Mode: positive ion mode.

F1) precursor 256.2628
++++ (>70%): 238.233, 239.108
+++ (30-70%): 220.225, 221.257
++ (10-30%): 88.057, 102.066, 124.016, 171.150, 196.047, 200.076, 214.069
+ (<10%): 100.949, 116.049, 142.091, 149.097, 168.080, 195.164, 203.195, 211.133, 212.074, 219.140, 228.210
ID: Tentative composition C16H34NO+. Much of the strong signal is not assigned to this ion. RT 41.9 min.

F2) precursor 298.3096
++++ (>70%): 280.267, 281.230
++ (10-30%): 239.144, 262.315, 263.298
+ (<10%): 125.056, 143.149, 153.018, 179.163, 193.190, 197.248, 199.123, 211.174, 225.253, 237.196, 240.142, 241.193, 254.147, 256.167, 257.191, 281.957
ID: Tentative composition C19H40NO+. Much of the strong signal is not assigned to this ion. RT 42.4 min.

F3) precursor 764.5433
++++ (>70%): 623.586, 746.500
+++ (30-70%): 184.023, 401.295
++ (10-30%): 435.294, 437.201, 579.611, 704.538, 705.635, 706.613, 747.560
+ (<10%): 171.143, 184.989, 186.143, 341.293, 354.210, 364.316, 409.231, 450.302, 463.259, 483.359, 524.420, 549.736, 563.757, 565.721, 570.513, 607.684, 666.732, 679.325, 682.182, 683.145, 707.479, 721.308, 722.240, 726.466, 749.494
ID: Tentative composition C40H79NO10P+. A better scan would help confirm this. RT 42.3 min.

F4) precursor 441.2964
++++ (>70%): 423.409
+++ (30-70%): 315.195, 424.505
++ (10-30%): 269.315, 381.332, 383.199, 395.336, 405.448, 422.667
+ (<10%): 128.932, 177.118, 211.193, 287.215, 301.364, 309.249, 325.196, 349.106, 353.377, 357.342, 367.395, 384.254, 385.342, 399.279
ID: Tentative composition C26H42NaO4+. A better scan would help confirm this. RT 42.1 min.

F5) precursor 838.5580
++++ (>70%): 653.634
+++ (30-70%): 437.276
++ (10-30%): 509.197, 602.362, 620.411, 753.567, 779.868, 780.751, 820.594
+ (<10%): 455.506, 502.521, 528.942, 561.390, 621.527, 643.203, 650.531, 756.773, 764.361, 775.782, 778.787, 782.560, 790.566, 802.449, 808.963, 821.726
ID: Tentative composition C46H81NO10P+. A better scan would help confirm this. Much of the strong signal is not assigned to this ion. RT 42.5 min.

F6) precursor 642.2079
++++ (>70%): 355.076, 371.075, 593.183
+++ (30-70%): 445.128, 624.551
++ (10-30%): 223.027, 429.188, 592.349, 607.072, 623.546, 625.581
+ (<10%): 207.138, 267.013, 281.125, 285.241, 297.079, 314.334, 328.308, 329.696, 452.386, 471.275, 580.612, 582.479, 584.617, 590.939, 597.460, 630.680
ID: Reads as siloxane background ion. A better scan would help confirm this. RT 42.4 min.

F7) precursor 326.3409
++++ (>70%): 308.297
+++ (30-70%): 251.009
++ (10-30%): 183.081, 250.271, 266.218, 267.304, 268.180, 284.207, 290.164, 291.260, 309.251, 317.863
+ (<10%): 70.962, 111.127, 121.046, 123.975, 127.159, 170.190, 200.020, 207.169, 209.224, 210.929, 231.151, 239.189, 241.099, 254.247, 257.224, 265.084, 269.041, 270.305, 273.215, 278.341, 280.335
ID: Fragments: 254.247 C16H32NO+, 170.190 C11H24N+. Tentative composition C21H44NO+. Much of the strong signal is not assigned to this ion. RT 42.1 min.

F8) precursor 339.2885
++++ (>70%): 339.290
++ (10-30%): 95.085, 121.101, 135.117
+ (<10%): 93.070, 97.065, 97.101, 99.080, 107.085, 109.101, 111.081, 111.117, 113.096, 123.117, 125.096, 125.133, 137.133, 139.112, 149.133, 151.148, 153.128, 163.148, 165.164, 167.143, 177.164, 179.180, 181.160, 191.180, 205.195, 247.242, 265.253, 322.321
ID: Assigned ions: 121.101 C9H13+, 95.085 C7H11+. C21H39O3+; most likely C21H40O4 as [M+H-H2O]+. No structure assigned. RT 42.2 min.

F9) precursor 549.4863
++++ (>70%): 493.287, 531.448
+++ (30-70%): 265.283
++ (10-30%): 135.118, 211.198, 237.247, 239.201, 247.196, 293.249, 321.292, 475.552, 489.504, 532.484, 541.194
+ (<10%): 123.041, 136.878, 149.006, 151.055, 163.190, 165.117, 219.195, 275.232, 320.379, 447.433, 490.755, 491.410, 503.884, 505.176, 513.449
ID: The ion is C35H65O4+. A better scan would help confirm this. Much of the strong signal is not assigned to this ion. RT 42.3 min.

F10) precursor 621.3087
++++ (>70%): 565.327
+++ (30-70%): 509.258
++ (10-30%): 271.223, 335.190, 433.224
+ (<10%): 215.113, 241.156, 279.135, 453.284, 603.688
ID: The ion is C33H51O7P2+. A better scan would help confirm this. RT 42.2 min.

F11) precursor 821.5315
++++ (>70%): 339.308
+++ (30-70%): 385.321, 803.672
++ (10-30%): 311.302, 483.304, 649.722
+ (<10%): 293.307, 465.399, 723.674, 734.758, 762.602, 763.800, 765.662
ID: Tentative composition C46H78O10P+. A better scan would help confirm this. Much of the strong signal is not assigned to this ion. RT 41.9 min.

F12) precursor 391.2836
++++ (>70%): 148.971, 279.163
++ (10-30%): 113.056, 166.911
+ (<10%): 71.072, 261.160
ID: Tentative composition C24H39O4+. Much of the strong signal is not assigned to this ion. RT 42.2 min.

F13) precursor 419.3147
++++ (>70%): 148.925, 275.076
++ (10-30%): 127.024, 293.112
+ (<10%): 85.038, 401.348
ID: Tentative composition C26H43O4+. A better scan would help confirm this. Much of the strong signal is not assigned to this ion. RT 42.0 min.

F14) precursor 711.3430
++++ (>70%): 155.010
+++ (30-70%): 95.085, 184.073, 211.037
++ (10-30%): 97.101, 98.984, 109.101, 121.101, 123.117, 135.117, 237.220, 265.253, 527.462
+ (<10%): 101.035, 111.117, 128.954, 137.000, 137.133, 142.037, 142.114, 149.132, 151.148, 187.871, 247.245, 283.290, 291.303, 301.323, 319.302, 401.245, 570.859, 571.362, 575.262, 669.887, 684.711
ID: Fragments with one fitting formula: 135.117 C10H15+, 123.117 C9H15+, 121.101 C9H13+, 109.101 C8H13+, 95.085 C7H11+. RT 42.2 min.

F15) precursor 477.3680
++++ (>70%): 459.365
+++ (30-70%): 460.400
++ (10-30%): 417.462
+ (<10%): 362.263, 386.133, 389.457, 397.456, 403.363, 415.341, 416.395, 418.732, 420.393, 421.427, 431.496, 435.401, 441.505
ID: Tentative composition C28H49N2O4+. A better scan would help confirm this. Much of the strong signal is not assigned to this ion. RT 42.3 min.

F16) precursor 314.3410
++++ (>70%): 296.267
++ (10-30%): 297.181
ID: Tentative composition C20H44NO+. Much of the strong signal is not assigned to this ion. RT 42.1 min.

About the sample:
Species: Homo sapiens
Acquired on: LTQ Orbitrap Velos
Preparation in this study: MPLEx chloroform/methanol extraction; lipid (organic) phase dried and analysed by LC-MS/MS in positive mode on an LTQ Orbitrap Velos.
Time: 12 hours
Treatment: MERS-CoV delta16 mutant infection
Method: lipidomics, positive mode
Material: Calu-3 2B4 cells
Data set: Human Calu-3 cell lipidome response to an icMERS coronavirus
